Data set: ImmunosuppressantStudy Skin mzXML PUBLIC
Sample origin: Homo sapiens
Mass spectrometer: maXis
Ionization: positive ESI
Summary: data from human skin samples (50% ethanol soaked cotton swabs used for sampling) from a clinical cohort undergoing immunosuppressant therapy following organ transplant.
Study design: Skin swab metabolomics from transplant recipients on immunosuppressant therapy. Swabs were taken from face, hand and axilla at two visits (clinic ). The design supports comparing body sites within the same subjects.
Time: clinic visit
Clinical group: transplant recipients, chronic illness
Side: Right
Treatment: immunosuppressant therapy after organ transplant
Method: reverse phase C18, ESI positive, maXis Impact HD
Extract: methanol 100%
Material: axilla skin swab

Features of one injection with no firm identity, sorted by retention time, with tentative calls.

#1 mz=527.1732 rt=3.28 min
(181.0500 100) = C9H9O4+
(185.0808 41) = C9H13O4+
(182.0482 19)
(153.0588 16)
(142.0283 12)
(155.0692 10)
(140.0482 9)
(154.0638 9)
(142.0521 8)
(325.0910 8) = C15H17O8+
(343.1069 8)
(193.0556 7)
(184.0650 7)
(123.0462 7)
What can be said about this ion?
[M+H]+ of C24H30O13; a weak lead is COc1cc(C(=O)OCC2OC(Oc3cc(OC)c(OC)c(OC)c3)C(O)C(O)C2O)cc(OC)c1O or something close to it. This scan alone may not settle the call. (p = 0.50).
Chance of each structure for C24H30O13 [M+H]+: COc1cc(C(=O)OCC2OC(Oc3cc(OC)c(OC)c(OC)c3)C(O)C(O)C2O)cc(OC)c1O: 0.19; COc1cc(OC)c(OC2OC(COC(=O)c3cc(OC)c(O)c(OC)c3)C(O)C(O)C2O)c(OC)c1 (in silico): 0.04; COc1cc(C(=O)OCC2OC(Oc3c(OC)cc(CO)cc3OC)C(O)C(O)C2O)cc(OC)c1O (in silico): 0.04; not listed: 0.73

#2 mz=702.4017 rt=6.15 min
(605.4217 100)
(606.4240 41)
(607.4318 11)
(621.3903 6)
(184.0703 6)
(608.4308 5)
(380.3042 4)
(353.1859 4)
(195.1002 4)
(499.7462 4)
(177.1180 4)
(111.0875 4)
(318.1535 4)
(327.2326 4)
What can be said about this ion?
No annotation.

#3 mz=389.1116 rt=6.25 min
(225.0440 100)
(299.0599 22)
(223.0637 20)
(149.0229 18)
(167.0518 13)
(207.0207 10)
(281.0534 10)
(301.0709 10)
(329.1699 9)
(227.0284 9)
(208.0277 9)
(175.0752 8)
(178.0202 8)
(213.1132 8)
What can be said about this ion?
Best ion formula, uncertain: C20H16F3N2O3+.

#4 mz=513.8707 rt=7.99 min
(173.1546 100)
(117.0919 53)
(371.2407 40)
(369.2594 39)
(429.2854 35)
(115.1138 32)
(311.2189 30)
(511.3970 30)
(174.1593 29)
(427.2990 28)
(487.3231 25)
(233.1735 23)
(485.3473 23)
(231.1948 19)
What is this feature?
Fragments with one fitting formula: 117.0919 C6H13O2+.

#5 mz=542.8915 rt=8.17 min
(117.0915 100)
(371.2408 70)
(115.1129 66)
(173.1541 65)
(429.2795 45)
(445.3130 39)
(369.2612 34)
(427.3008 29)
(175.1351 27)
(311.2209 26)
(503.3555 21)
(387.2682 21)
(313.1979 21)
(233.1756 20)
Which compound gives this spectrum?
Fragments with one fitting formula: 117.0915 C6H13O2+.

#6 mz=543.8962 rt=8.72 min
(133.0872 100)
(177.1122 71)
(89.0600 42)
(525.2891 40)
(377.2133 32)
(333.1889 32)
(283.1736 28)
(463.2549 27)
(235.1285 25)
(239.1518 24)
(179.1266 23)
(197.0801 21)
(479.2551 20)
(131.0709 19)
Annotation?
Fragments with one fitting formula: 131.0709 C6H11O3+, 89.0600 C4H9O2+. Commonly read as 89.0600 (polyethylene glycol unit), though other structures fit.

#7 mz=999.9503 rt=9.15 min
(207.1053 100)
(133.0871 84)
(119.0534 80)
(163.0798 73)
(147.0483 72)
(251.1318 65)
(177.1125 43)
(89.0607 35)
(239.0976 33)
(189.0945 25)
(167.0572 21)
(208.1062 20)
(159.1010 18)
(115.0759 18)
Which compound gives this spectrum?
Fragments with one fitting formula: 115.0759 C6H11O2+, 89.0607 C4H9O2+. Commonly read as 89.0607 (polyethylene glycol unit), though other structures fit.

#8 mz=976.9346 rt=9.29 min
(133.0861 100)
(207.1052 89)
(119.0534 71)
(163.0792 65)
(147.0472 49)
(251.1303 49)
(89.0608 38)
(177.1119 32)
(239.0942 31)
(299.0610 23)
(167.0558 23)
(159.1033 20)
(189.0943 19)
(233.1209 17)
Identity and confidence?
Fragments with one fitting formula: 89.0608 C4H9O2+. Commonly read as 89.0608 (polyethylene glycol unit), though other structures fit.

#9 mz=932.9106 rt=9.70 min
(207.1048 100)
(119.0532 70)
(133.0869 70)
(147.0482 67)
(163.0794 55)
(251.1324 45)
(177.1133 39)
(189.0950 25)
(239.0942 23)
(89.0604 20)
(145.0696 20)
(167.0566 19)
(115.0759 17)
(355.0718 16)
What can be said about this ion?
Fragments with one fitting formula: 133.0869 C6H13O3+, 115.0759 C6H11O2+, 89.0604 C4H9O2+. Commonly read as 133.0869 (polyethylene glycol unit), 89.0604 (polyethylene glycol unit), though other structures fit.
